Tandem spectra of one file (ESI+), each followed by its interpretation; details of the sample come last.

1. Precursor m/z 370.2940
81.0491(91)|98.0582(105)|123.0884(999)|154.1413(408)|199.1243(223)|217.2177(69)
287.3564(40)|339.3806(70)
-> Tentative composition C21H40NO4+. A better scan would help confirm this. Some main peaks are unassigned, so the spectrum may be mixed. tR 12.5 min.

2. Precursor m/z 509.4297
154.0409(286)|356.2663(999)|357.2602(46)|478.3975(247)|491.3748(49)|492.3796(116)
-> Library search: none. Candidate ion formulas, none certain: C30H57N2O4+, score 0.13. tR 13.1 min.

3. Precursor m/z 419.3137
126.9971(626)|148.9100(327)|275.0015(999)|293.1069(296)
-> Ion formula C26H43O4+; adduct and structure open. A better scan would help confirm this. Some main peaks are unassigned, so the spectrum may be mixed. tR 13.6 min.

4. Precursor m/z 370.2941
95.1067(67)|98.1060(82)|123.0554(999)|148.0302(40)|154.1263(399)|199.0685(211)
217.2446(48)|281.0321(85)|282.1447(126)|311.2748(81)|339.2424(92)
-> Ion formula C21H40NO4+; adduct and structure open. A better scan would help confirm this. Some main peaks are unassigned, so the spectrum may be mixed. tR 13.0 min.

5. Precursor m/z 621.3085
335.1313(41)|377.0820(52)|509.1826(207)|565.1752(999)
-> Ion formula C33H51O7P2+; adduct and structure open. A better scan would help confirm this. Some main peaks are unassigned, so the spectrum may be mixed. tR 12.8 min.

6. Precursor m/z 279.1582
95.0850(54) [C7H11+]|109.1014(42) [C8H13+]|149.0232(999) [C8H5O3+]
-> [M+H]+ of C16H22O4; a weak lead is Dibutyl phthalate, CCCCOC(=O)c1ccccc1C(=O)OCCCC or something close to it. Class: Benzene and substituted derivatives. Confidence 0.52. tR 12.7 min.
Ranked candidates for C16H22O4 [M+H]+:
- 0.52 Dibutyl phthalate, CCCCOC(=O)c1ccccc1C(=O)OCCCC
- 0.07 Diisobutyl phthalate, CC(C)COC(=O)c1ccccc1C(=O)OCC(C)C
- 0.05 MEHP, CCCCC(CC)COC(=O)c1ccccc1C(=O)O
- 0.36 not listed

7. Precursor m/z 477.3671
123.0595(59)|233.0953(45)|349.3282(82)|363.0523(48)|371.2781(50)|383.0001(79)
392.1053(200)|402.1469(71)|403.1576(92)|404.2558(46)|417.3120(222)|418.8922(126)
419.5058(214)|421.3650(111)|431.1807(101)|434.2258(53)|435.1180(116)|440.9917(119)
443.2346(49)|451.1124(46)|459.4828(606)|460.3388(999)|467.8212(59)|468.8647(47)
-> Tentative composition C28H49N2O4+. tR 12.9 min.

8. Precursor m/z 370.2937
81.0714(97)|95.0841(46)|123.0320(999) [C6H5NO2+•]|135.0928(85)|147.0872(83)|149.0923(68)
154.0544(246)|161.1080(61)|163.1888(48)|176.1753(47)|199.0436(359)|203.1588(57)
217.1811(91)|230.2914(72)|233.2428(90)|234.2062(48) [C12H28NO3+]|243.2519(51)|245.2213(43)
257.2756(46)|288.2894(125) [C17H38NO2+ loss of C4H2O2]|311.2480(66)|339.2424(111)|352.3762(73)
-> Tentative composition C21H40NO4+. Confidence 0.83. tR 13.5 min.

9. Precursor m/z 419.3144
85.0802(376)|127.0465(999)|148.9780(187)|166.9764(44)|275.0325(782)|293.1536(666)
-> Tentative composition C26H43O4+. A better scan would help confirm this. Some main peaks are unassigned, so the spectrum may be mixed. tR 13.0 min.

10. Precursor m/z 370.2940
81.0946(125)|98.0926(86)|123.0437(999) [C7H7O2+]|154.0893(438)|160.9761(53)|199.0704(287)
217.0381(110)|243.2777(65)|311.3668(69)|339.2471(85)|352.2364(41)
-> Tentative composition C21H40NO4+. Confidence 0.58. tR 12.7 min.

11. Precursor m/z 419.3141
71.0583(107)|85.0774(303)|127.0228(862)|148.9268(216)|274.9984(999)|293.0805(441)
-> Ion formula C26H43O4+; adduct and structure open. A better scan would help confirm this. Some main peaks are unassigned, so the spectrum may be mixed. tR 13.3 min.

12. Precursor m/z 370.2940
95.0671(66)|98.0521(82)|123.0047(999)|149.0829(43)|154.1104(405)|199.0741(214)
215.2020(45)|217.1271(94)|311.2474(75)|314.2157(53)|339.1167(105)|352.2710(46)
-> Tentative composition C21H40NO4+. A better scan would help confirm this. Some main peaks are unassigned, so the spectrum may be mixed. tR 13.2 min.

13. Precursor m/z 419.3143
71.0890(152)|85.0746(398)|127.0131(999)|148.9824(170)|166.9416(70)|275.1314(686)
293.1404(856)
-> Ion formula C26H43O4+; adduct and structure open. A better scan would help confirm this. Some main peaks are unassigned, so the spectrum may be mixed. tR 12.8 min.

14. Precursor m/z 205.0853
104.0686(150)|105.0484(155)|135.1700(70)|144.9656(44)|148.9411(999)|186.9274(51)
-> Tentative composition C12H13O3+. A better scan would help confirm this. Some main peaks are unassigned, so the spectrum may be mixed. tR 13.5 min.

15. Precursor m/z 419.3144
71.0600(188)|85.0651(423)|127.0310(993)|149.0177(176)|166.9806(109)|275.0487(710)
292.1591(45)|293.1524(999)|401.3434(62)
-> Tentative composition C26H43O4+. A better scan would help confirm this. Some main peaks are unassigned, so the spectrum may be mixed. tR 12.5 min.

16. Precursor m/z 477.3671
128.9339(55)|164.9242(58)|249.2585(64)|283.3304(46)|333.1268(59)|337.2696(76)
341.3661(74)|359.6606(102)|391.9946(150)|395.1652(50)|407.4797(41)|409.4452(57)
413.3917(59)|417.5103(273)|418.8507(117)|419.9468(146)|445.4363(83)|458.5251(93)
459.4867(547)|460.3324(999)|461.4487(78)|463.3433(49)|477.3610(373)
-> Tentative composition C28H49N2O4+. A better scan would help confirm this. tR 13.0 min.

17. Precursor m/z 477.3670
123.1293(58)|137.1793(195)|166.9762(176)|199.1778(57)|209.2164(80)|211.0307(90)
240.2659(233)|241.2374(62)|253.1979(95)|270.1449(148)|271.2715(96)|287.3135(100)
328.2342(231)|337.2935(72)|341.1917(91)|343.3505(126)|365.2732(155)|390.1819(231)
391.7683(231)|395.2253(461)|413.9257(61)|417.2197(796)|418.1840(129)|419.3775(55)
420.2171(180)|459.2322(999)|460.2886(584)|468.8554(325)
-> Tentative composition C28H49N2O4+. A better scan would help confirm this. Some main peaks are unassigned, so the spectrum may be mixed. tR 13.2 min.

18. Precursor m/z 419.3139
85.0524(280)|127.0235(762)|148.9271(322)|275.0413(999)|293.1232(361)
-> Ion formula C26H43O4+; adduct and structure open. A better scan would help confirm this. Some main peaks are unassigned, so the spectrum may be mixed. tR 13.5 min.

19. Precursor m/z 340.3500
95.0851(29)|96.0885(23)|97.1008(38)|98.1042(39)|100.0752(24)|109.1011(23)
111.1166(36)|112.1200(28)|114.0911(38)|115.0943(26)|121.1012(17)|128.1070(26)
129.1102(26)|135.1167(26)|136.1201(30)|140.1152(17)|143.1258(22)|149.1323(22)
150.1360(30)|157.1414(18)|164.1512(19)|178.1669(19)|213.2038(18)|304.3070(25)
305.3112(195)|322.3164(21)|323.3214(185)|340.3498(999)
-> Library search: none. Formula: undetermined. Low-mass fragments fit 135.1167 C10H15+, 128.1070 C7H14NO+, 121.1012 C9H13+, 114.0911 C6H12NO+, 111.1166 C8H15+, 109.1011 C8H13+, 97.1008 C7H13+, 95.0851 C7H11+. tR 13.6 min.

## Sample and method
Organism: Homo sapiens
Instrument: LTQ Velos ETD
Method: LC-MS/MS lipidomics, positive mode
Material: blood plasma
Clinical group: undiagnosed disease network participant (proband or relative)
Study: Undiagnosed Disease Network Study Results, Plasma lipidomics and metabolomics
